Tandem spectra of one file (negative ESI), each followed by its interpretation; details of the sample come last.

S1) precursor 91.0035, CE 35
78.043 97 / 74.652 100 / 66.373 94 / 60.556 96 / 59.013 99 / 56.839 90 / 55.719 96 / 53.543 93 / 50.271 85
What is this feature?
Reads as inorganic or metal-containing ion. A better scan would help confirm this. Confidence 0.78. Retention time: 13.1 min.

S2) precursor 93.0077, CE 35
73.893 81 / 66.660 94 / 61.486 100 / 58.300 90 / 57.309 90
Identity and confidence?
Reads as inorganic or metal-containing ion. A better scan would help confirm this. Confidence 0.78. Retention time: 13.1 min.

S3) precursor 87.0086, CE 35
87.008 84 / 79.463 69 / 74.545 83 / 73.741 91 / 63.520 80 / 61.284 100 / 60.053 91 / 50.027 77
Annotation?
Ion formula C3H3O3-; adduct and structure open. Possibly formed in the source. Some main peaks are unassigned, so the spectrum may be mixed. Retention time: 13.1 min.

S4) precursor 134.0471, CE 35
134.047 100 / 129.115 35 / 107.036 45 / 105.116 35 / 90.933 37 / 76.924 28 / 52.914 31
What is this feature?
Precursor loses HCN to 107.036. Tentative composition C5H4N5-. A better scan would help confirm this. Some main peaks are unassigned, so the spectrum may be mixed. Retention time: 13.1 min.

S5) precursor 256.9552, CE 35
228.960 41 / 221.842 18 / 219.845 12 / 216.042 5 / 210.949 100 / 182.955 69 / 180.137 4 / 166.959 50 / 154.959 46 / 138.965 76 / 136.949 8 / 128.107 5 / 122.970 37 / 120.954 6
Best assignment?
Reads as inorganic or metal-containing ion. Confidence 0.80. Retention time: 13.1 min.

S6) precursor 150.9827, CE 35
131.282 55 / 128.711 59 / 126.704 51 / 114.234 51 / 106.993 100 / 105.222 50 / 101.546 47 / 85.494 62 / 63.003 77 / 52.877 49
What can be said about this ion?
Precursor loses CO2 to 106.993. Tentative composition C2H3N2O4S-. Some main peaks are unassigned, so the spectrum may be mixed. Retention time: 13.1 min.

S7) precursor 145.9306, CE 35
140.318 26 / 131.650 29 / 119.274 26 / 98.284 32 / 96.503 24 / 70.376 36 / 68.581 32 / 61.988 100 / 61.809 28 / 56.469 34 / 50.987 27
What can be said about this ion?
Reads as inorganic or metal-containing ion. A better scan would help confirm this. Confidence 0.78. Retention time: 13.1 min.

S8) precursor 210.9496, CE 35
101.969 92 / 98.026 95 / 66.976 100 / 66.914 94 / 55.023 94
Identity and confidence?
Reads as inorganic or metal-containing ion. Confidence 0.65. Retention time: 13.1 min.

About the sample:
Sample origin: Vibrio cholerae
Mass spectrometer: Thermo Fusion Orbitrap
Material: bacterial cells
Method: rp neg
Strain: N16961 background
Sample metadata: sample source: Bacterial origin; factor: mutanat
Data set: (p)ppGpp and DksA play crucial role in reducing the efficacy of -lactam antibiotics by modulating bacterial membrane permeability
